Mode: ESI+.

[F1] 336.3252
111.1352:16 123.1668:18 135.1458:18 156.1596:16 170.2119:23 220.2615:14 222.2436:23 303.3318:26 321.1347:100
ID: Ion formula probably C22H42NO+. This scan alone may not settle the call. Much of the strong signal is not assigned to this ion. RT = 21.8 min

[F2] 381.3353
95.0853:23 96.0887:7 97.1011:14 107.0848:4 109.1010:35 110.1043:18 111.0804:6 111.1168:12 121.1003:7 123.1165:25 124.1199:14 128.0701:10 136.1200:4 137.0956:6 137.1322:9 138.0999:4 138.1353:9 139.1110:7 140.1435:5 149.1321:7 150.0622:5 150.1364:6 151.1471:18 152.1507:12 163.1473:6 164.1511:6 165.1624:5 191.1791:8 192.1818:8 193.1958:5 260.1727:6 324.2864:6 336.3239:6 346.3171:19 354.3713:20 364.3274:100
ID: Ion formula probably C24H45O3+. This scan alone may not settle the call. Much of the strong signal is not assigned to this ion. RT = 21.3 min

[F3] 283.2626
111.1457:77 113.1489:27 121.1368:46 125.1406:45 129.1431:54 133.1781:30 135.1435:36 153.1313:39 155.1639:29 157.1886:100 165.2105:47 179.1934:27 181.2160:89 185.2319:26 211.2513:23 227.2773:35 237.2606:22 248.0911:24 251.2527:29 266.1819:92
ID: Ion formula probably C18H35O2+. Much of the strong signal is not assigned to this ion. RT = 21.4 min

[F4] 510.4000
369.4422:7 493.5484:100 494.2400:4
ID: Ion formula probably C26H56NO8+. This scan alone may not settle the call. Much of the strong signal is not assigned to this ion. RT = 21.4 min

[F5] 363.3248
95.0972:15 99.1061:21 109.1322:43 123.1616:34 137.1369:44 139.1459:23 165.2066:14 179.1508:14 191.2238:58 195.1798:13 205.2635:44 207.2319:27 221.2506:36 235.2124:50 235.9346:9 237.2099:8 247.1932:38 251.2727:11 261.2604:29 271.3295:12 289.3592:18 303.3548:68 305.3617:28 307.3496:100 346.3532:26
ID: Ion formula probably C24H43O2+. This scan alone may not settle the call. Much of the strong signal is not assigned to this ion. RT = 21.3 min

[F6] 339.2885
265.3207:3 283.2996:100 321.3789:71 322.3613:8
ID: Ion formula probably C21H39O3+. RT = 21.6 min

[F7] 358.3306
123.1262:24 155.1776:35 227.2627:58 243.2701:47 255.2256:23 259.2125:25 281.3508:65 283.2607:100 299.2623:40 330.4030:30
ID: Ion formula probably C21H44NO3+. This scan alone may not settle the call. RT = 21.9 min

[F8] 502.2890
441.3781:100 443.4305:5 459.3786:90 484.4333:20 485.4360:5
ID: The ion is C23H46NNaO7P+. This scan alone may not settle the call. Much of the strong signal is not assigned to this ion. RT = 21.7 min

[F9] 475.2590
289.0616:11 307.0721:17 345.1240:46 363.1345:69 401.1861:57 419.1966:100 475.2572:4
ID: Neutral losses: C4H8 to 419.1966. Candidate ion formulas, none certain: C27H40O5P+ (score 0.52, explains 100%); C29H35N2O4+ (score 0.23, explains 98%). If right, neutral C27H39O5P, [M+H]+. Under C27H40O5P+: main product ions: 419.1966 C23H32O5P+, 363.1345 C19H24O5P+. RT = 22.0 min

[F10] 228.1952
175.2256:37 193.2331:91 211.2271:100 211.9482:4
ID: The ion is C13H26NO2+. Much of the strong signal is not assigned to this ion. RT = 21.6 min

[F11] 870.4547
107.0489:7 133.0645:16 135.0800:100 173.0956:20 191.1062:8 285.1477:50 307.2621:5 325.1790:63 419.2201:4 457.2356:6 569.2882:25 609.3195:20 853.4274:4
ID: Peaks explained: 325.1790 C21H25O3+, 135.0800 C9H11O+. Ion C54H64NO9+, likely [M+NH4]+ of C54H60O9; structure open. Class: Benzene and substituted derivatives. RT = 21.9 min.
Ranked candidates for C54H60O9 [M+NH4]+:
0.16 CC1(C)c2ccc(cc2)OCC(O)COc2ccc(cc2)C(C)(C)c2ccc(cc2)OCC(O)COc2ccc(cc2)C(C)(C)c2ccc(cc2)OCC(O)COc2ccc1cc2
0.06 CC(C)(c1ccc(O)cc1)c1ccc(OCC(O)COc2ccc(C(C)(C)c3ccc(OCC(O)COc4ccc(C(C)(C)c5ccc(OCC6CO6)cc5)cc4)cc3)cc2)cc1 (in silico)
0.03 C=C(C)c1ccccc1OCC(O)COc1ccc(C(C)(C)c2ccc(OCC(O)COc3ccc(C(C)(C)c4ccc(OCC(O)COc5ccccc5)cc4)cc3)cc2)cc1 (in silico)
0.75 none of these

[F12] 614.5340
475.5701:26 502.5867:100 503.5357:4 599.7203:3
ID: Likely inorganic or metal-containing ion. This scan alone may not settle the call. RT = 21.5 min

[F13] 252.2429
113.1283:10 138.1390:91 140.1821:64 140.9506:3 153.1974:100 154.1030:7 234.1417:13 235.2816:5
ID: The ion is C15H30N3+. This scan alone may not settle the call. Much of the strong signal is not assigned to this ion. RT = 21.4 min

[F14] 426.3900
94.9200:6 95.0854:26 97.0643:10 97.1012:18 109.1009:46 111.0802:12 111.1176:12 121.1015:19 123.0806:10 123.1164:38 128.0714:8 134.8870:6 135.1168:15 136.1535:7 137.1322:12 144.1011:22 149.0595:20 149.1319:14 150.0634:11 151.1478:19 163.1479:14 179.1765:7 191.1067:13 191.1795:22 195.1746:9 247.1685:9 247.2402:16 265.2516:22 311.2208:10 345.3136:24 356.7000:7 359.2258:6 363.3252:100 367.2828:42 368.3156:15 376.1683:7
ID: Ion formula probably C26H52NO3+. This scan alone may not settle the call. RT = 21.3 min

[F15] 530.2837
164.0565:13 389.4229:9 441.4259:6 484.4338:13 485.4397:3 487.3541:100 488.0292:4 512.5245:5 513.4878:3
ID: The ion is C24H46NNaO8P+. This scan alone may not settle the call. Much of the strong signal is not assigned to this ion. RT = 21.7 min

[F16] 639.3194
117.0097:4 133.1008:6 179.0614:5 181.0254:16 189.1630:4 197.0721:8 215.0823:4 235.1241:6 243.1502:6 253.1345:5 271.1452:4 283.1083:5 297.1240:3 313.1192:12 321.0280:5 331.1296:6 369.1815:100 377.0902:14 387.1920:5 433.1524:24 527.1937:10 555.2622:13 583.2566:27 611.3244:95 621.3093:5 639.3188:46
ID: Neutral losses: CO to 611.3244, C4H8 to 583.2566. Small ions: 133.1008 C10H13+. Candidate ion formulas, none certain: C33H53O8P2+ (score 0.44, explains 100%). RT = 21.5 min

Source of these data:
Organism: Homo sapiens
Mass spectrometer: LTQ Orbitrap Velos
Preparation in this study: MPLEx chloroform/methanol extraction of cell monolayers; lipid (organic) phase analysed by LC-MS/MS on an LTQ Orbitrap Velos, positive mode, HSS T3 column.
Run details: treatment: icMERS-CoV infection; method: lipidomics LC-MS/MS positive mode, HSS T3 column, LTQ Orbitrap Velos; material: primary human airway epithelial cells; time: 12 h
Data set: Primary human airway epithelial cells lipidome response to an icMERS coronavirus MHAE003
